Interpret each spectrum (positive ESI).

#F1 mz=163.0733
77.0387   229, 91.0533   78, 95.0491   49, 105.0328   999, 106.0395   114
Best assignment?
Not annotated. RT = 5.0 min

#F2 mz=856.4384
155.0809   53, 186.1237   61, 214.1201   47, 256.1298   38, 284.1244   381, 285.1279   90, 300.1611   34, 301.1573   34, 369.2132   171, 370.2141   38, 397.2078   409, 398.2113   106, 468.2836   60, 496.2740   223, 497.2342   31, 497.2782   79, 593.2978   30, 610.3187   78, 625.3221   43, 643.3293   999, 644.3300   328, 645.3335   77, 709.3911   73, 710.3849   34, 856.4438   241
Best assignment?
Likely formula C37H61N9O14 ([M+H]+, ion C37H62N9O14+). Class: Carboxylic acids and derivatives. (p = 0.85). RT = 3.5 min.
Candidates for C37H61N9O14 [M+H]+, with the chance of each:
  CCC(C)C(NC(=O)C(CCC(=O)O)NC(=O)CNC(=O)C1CCCN1C(=O)C(NC(=O)C(N)CC(N)=O)C(C)C)C(=O)NC(C(=O)NC(CCC(=O)O)C(=O)O)C(C)C (in silico) 7%
  CC(C)CC(NC(=O)C(CCC(=O)O)NC(=O)CNC(=O)C1CCCN1C(=O)C(NC(=O)C(N)CC(N)=O)C(C)C)C(=O)NC(C(=O)NC(CCC(=O)O)C(=O)O)C(C)C (in silico) 4%
  something else 89%
Assigned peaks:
  856.4438 C37H62N9O14+ precursor
  186.1237 C8H16N3O2+
  155.0809 C7H11N2O2+

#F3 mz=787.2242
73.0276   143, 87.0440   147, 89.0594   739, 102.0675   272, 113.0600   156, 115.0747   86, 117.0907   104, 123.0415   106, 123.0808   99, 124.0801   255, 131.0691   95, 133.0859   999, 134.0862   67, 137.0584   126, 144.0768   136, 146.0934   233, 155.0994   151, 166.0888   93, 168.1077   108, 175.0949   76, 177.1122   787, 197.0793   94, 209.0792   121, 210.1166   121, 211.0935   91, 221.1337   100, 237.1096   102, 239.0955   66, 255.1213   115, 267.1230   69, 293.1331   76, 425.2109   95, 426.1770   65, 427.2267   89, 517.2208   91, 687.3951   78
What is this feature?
Low-mass fragments fit 89.0594 C4H9O2+, 87.0440 C4H7O2+, 73.0276 C3H5O2+. RT = 5.4 min

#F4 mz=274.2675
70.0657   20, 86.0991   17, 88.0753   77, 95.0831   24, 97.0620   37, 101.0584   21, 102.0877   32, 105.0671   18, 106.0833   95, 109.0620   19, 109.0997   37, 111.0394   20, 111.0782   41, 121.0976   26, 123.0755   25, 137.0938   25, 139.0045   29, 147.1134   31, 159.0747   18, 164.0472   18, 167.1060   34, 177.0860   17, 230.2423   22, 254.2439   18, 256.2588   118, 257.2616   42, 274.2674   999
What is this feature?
Losses from the precursor: H2O to 256.2588. Low-mass fragments fit 70.0657 C4H8N+. RT = 5.8 min

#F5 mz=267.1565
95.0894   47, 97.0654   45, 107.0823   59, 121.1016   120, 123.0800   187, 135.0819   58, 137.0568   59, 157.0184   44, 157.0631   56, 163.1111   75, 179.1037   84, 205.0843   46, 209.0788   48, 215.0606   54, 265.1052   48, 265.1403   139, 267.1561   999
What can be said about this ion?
Ion formula probably C15H23O4+. A better scan would help confirm this. RT = 3.7 min

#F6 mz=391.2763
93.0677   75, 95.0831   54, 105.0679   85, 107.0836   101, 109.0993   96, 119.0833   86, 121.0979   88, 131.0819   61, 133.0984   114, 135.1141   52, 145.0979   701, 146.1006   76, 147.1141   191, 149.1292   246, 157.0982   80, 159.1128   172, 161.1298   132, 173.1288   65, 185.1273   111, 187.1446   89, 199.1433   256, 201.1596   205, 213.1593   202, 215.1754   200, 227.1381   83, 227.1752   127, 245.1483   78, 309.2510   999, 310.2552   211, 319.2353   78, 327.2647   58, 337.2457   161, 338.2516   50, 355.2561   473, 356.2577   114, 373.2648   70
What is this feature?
Tentative formulas, best first: C19H39N2O6+ 0.15. Losses from the precursor: 2 H2O to 355.2561, 3 H2O to 337.2457. RT = 6.2 min

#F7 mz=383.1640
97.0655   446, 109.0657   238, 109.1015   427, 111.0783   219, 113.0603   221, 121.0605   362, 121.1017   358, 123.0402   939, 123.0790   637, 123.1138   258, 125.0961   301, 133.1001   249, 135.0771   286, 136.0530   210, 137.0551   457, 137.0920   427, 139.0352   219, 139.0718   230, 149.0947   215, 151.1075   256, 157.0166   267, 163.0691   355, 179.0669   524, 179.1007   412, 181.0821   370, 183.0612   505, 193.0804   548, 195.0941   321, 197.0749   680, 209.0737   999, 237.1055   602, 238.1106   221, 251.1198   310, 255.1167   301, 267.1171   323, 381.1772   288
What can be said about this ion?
Losses from the precursor: C5H8O4 to 251.1198. Low-mass fragments fit 121.1017 C9H13+, 109.1015 C8H13+. RT = 7.5 min

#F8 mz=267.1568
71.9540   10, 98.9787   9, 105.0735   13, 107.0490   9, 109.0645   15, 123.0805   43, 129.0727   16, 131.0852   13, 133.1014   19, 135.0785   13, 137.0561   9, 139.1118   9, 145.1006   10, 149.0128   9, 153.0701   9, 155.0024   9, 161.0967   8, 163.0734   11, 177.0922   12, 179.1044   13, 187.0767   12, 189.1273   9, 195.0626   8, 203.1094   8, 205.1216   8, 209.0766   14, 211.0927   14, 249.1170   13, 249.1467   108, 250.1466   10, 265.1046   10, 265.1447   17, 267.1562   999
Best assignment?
Ion formula probably C15H23O4+. A better scan would help confirm this. (p = 0.90). RT = 3.8 min.
Assigned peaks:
  267.1562 C15H23O4+ precursor
  249.1467 C15H21O3+ (loss of H2O)
  205.1216 C13H17O2+ (loss of C2H6O2)
  189.1273 C13H17O+ (loss of C2H6O3)
  187.0767 C12H11O2+ (loss of C3H12O2)
  177.0922 C11H13O2+ (loss of C4H10O2)
  161.0967 C11H13O+
  153.0701 C12H9+
  145.1006 C11H13+
  139.1118 C9H15O+
  133.1014 C10H13+
  131.0852 C10H11+
  109.0645 C7H9O+
  107.0490 C7H7O+

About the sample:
Organism or sample type: Homo sapiens
Mass spectrometer: maXis
Method: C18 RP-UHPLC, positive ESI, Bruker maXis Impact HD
Material: feces (swab extract)
Extract: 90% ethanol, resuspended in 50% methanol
Project: feeding study
